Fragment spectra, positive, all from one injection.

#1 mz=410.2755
[215.1284,100] C11H19O4+ (C8H21NO4 lost), [347.2073,45] C17H31O7+ (C2H9NO lost), [259.1545,13], [410.2757,8] precursor, [392.2177,8],
[365.2180,7] C17H33O8+ (C2H7N lost), [303.1807,5], [125.0965,4], [195.1227,3], [89.0599,3],
[97.1013,2], [197.1185,2]
Likely formula C19H36O8 ([M+NH4]+, ion C19H40NO8+). Retention time: 6.2 min.

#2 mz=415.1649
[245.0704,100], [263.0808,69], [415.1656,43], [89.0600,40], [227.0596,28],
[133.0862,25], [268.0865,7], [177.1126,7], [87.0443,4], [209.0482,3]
Likely metal adduct ion. Retention time: 5.3 min.

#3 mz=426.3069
[169.1226,100] C10H17O2+, [363.2382,65] C18H35O7+ (C2H9NO lost), [125.0962,40] C8H13O+, [89.0598,26] C4H9O2+, [275.1869,25],
[187.1328,24] C10H19O3+, [426.3099,23] precursor, [231.1600,17] C12H23O4+ (C8H21NO4 lost), [133.0860,15], [381.2480,15],
[143.1071,11] C8H15O2+, [97.1016,11] C7H13+, [215.1282,9] C11H19O4+, [81.0703,6] C6H9+, [79.0546,6] C6H7+,
[99.0439,6] C5H7O2+, [83.0861,6] C6H11+, [129.0275,5]
Likely formula C20H40O8 ([M+NH4]+, ion C20H44NO8+). Retention time: 6.1 min.

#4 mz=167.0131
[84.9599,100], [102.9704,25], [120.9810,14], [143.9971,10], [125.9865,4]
Likely inorganic or metal-containing ion. Retention time: 5.9 min.

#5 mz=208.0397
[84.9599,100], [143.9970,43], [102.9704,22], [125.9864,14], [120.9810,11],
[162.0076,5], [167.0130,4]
Probably not a sample metabolite as such: calcium adduct ion, CaC7H10N3O2+. Retention time: 6.3 min.

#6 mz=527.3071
[201.1124,100] C10H17O4+, [245.1383,17] C12H21O5+, [89.0599,15] C4H9O2+, [289.1649,15] C14H25O6+, [133.0865,7],
[83.0859,6] C6H11+, [183.1015,6] C10H15O3+, [111.0806,5] C7H11O+, [99.0445,4] C5H7O2+, [333.1906,4] C16H29O7+ (C8H18O5 lost),
[175.0975,4], [450.4507,3], [112.0863,2]
Likely O=C(CCCCCCC(=O)OCCOCCOCCOCCO)OCCOCCOCCOCCO (C24H46O12, [M+H]+). Retention time: 6.1 min.
Ranked candidates for C24H46O12 [M+H]+: O=C(CCCCCCC(=O)OCCOCCOCCOCCO)OCCOCCOCCOCCO 74%; none of these 26%

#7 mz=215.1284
[215.1284,100] precursor, [97.1014,22] C7H13+ (C4H6O4 lost), [125.0964,17] C8H13O+ (C3H6O3 lost), [83.0858,8] C6H11+ (C5H8O4 lost), [107.0858,6] C8H11+ (C3H8O4 lost),
[79.0546,3] C6H7+ (C5H12O4 lost), [189.1125,2] C9H17O4+ (C2H2 lost), [81.0702,2] C6H9+ (C5H10O4 lost), [135.0806,2] C9H11O+ (C2H8O3 lost), [197.1176,1] C11H17O3+ (H2O lost),
[109.1016,1] C8H13+ (C3H6O4 lost), [83.0495,1] C5H7O+ (C6H12O3 lost), [93.0701,1] C7H9+ (C4H10O4 lost), [111.0806,1] C7H11O+ (C4H8O3 lost), [99.0442,1] C5H7O2+ (C6H12O2 lost),
[171.1018,1], [95.0860,1], [133.1013,1], [153.0910,1], [109.0651,1],
[101.0964,1]
[M+H]+ of C11H18O4; best candidate, uncertain: Ethylene azelate, O=C1CCCCCCCC(=O)OCCO1. Retention time: 5.5 min.
Ranked candidates: Ethylene azelate, O=C1CCCCCCCC(=O)OCCO1 as [M+H]+ 52%; 9-(2-hydroxyethoxy)-9-oxononanoic acid, O=C(O)CCCCCCCC(=O)OCCO as [M+H-H2O]+ (in silico) 5%; none of these 43%

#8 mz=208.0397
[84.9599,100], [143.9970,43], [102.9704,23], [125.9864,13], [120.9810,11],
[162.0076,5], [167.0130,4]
Probably not a sample metabolite as such: calcium adduct ion, CaC7H10N3O2+. Retention time: 5.9 min.

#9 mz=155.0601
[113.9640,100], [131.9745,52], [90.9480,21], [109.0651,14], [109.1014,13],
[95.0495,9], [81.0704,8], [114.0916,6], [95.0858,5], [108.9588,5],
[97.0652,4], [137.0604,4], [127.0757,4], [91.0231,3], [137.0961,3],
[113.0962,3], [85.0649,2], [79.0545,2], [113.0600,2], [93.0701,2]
Small ions: 81.0704 C6H9+. Retention time: 5.4 min.

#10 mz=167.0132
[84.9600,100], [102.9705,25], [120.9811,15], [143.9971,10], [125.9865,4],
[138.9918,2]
Likely inorganic or metal-containing ion. Retention time: 5.3 min.

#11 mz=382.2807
[319.2119,100] C16H31O6+ (C2H9NO lost), [169.1225,74] C10H17O2+, [125.0963,36] C8H13O+, [231.1594,24], [337.2228,23] C16H33O7+ (C2H7N lost),
[187.1332,22] C10H19O3+ (C8H21NO4 lost), [382.2805,20] precursor, [89.0598,12] C4H9O2+, [97.1013,11] C7H13+, [143.1070,10] C8H15O2+,
[275.1858,6], [133.0861,5], [107.0857,5] C8H11+, [215.1277,4], [177.1125,4],
[99.0444,3], [195.1225,3], [81.0706,3], [83.0858,3], [329.1390,3]
Likely formula C18H36O7 ([M+NH4]+, ion C18H40NO7+). Retention time: 5.9 min.

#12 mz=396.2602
[201.1125,100] C10H17O4+ (C8H21NO4 lost), [333.1918,52] C16H29O7+ (C2H9NO lost), [245.1386,14], [396.2626,9] precursor, [289.1646,7],
[351.2033,6], [183.1023,5] C10H15O3+, [195.1231,3], [83.0860,3], [111.0811,2],
[89.0600,2]
Best ion formula, uncertain: C18H38NO8+. Another ion of the same compound would help confirm this. Retention time: 5.5 min.

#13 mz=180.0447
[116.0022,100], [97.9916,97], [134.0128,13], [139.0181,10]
Probably not a sample metabolite as such: calcium adduct ion, CaC6H10N3O+. Retention time: 5.7 min.

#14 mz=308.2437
[245.1753,100] C13H25O4+ (C2H9NO lost), [139.1122,19] C9H15O+ (C6H19NO4 lost), [183.1381,19], [263.1854,8] C13H27O5+ (C2H7N lost), [121.1018,7] C9H13+ (C6H21NO5 lost),
[201.1489,6], [89.0598,5] C4H9O2+, [93.0702,4] C7H9+, [290.1099,4], [95.0859,4],
[81.0702,3], [135.9958,3], [308.2472,3] precursor, [288.1490,3], [276.1245,3]
Likely formula C15H30O5 ([M+NH4]+, ion C15H34NO5+). Retention time: 6.3 min.

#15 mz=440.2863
[201.1125,100] C10H17O4+, [377.2162,43], [245.1386,15], [440.2888,13] precursor, [289.1657,10],
[229.1424,6], [359.1863,6], [377.9893,5], [185.9846,5]
Likely formula C20H38O9 ([M+NH4]+, ion C20H42NO9+). Retention time: 5.7 min.
Ranked candidates for C20H38O9 [M+NH4]+: CCOCCOCCOCCOCCOCCOC(=O)CCCCCCC(=O)O (in silico) 12%; CCOCCOCCOC(=O)CCCCCCC(=O)OCCOCCOCCO (in silico) 5%; none of these 83%

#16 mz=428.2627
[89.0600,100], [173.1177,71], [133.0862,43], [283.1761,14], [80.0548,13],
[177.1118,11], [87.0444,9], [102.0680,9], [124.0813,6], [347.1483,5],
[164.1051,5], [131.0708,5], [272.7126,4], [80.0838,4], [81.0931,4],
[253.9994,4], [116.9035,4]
Tentative formulas, best first: C20H39NNaO7+ 0.52. Top candidate: [M+Na]+ of C20H39NO7. If C20H39NNaO7+: fragment formulas: 283.1761 C12H27O7+, 177.1118 C8H17O4+, 173.1177 C9H17O3+, 164.1051 C8H15NNaO+, 131.0708 C6H11O3+, 89.0600 C4H9O2+, 87.0444 C4H7O2+. Retention time: 5.3 min.

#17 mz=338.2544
[275.1862,100] C14H27O5+ (C2H9NO lost), [169.1225,47] C10H17O2+ (C6H19NO4 lost), [125.0965,25] C8H13O+, [97.1014,13] C7H13+, [187.1336,12],
[143.1073,10] C8H15O2+ (C8H21NO4 lost), [250.9393,10], [232.9294,10], [293.1957,8] C14H29O6+ (C2H7N lost), [338.2550,7] precursor,
[215.1287,7], [133.0860,6], [89.0598,6] C4H9O2+, [107.0859,5] C8H11+, [240.8663,3],
[154.1171,3]
Best ion formula, uncertain: C16H36NO6+. Retention time: 5.7 min.

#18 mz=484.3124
[201.1124,100] C10H17O4+, [421.2448,28] C20H37O9+ (C2H9NO lost), [245.1392,19] C12H21O5+, [289.1651,17], [484.3133,13] precursor,
[333.1909,9], [89.0599,6] C4H9O2+, [377.2177,5], [439.2536,4] C20H39O10+ (C2H7N lost), [133.0862,4],
[183.1026,3], [83.0859,3], [111.0810,2], [139.0754,2], [99.0445,2]
Best ion formula, uncertain: C22H46NO10+. Retention time: 5.8 min.

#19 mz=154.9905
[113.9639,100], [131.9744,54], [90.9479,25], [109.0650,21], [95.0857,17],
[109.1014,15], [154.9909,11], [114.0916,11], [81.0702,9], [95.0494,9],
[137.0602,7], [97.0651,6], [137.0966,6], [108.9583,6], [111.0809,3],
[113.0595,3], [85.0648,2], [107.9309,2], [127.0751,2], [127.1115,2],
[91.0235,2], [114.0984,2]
Probably not a sample metabolite as such: iron adduct ion, FeC4H7N2O+. Retention time: 6.1 min.

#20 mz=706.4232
[187.0968,100] C9H15O4+, [89.0599,35] C4H9O2+, [231.1235,22] C11H19O5+, [169.0862,21] C9H13O3+, [133.0861,21],
[275.1491,16] C13H23O6+, [143.0705,10] C7H11O3+, [125.0598,8] C7H9O2+, [319.1755,8] C15H27O7+, [177.1124,6] C8H17O4+,
[87.0443,4] C4H7O2+, [97.0650,3], [671.3842,3], [363.2037,3], [213.1123,3],
[131.0702,2], [123.0806,2]
Likely formula C31H60O16 ([M+NH4]+, ion C31H64NO16+). Retention time: 6.0 min.
Ranked candidates for C31H60O16 [M+NH4]+: O=C(O)CCCCCC(=O)OCCOCCOCCOCCOCCOCCOCCOCCOCCOCCOCCOCCO (in silico) 12%; O=C(CCCCCC(=O)OCCOCCOCCOCCOCCOCCO)OCCOCCOCCOCCOCCOCCO (in silico) 4%; none of these 84%

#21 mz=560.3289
[173.0813,100] C8H13O4+, [155.0706,55] C8H11O3+, [89.0600,47] C4H9O2+, [133.0863,28], [261.1343,21] C12H21O6+,
[217.1077,20] C10H17O5+, [111.0443,15] C6H7O2+, [305.1605,12] C14H25O7+, [525.2881,8], [177.1126,8] C8H17O4+,
[415.2551,7] C18H39O10+ (C6H11NO3 lost), [87.0444,5] C4H7O2+, [349.1877,5], [129.0550,5] C6H9O3+, [83.0495,4] C5H7O+,
[393.2122,3], [137.0599,3], [437.2374,3], [101.0601,3], [199.0978,3],
[103.0392,3], [371.2299,2]
[M+NH4]+ of C24H46O13; a weak lead is O=C(O)CCCCC(=O)OCCOCCOCCOCCOCCOCCOCCOCCOCCO or something close to it. Retention time: 5.3 min.
Ranked candidates for C24H46O13 [M+NH4]+: O=C(O)CCCCC(=O)OCCOCCOCCOCCOCCOCCOCCOCCOCCO 41%; none of these 59%

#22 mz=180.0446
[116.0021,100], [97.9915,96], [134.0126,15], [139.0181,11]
Probably not a sample metabolite as such: calcium adduct ion, CaC6H10N3O+. Retention time: 6.3 min.

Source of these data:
Source given for the study: environmental samples
Instrument: Q Exactive
Study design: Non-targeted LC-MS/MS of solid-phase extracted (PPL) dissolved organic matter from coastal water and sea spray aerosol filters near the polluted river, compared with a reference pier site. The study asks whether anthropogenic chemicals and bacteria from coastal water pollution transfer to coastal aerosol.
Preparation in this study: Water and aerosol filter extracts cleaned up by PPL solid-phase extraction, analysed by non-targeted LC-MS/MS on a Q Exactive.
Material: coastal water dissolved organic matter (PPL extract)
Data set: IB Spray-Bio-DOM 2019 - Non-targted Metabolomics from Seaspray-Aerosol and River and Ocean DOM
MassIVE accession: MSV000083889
